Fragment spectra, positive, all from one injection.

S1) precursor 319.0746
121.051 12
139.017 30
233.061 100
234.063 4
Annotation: Tentative composition C17H16ClO4+. This scan alone may not settle the call.

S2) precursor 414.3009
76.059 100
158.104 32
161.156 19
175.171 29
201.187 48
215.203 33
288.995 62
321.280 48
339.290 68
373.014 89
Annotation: Ion formula C26H40NO3+; adduct and structure open. This scan alone may not settle the call. Some main peaks are unassigned, so the spectrum may be mixed.

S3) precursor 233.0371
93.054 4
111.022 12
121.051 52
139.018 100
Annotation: Likely formula C13H9ClO2 ([M+H]+, ion C13H10ClO2+). This scan alone may not settle the call.
Possible structures for C13H9ClO2 [M+H]+ (probability): 4-Chloro-4'-hydroxybenzophenone, O=C(c1ccc(O)cc1)c1ccc(Cl)cc1, p=0.06 | (4-chlorophenyl)-(2-hydroxyphenyl)methanone, O=C(c1ccc(Cl)cc1)c1ccccc1O, p=0.04 | other, p=0.90

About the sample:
Source: Homo sapiens
Instrument: 6545 Q-TOF LC/MS
Study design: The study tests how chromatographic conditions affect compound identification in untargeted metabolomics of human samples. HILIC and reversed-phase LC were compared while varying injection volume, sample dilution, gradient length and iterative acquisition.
Dose: 50 uL injection
Data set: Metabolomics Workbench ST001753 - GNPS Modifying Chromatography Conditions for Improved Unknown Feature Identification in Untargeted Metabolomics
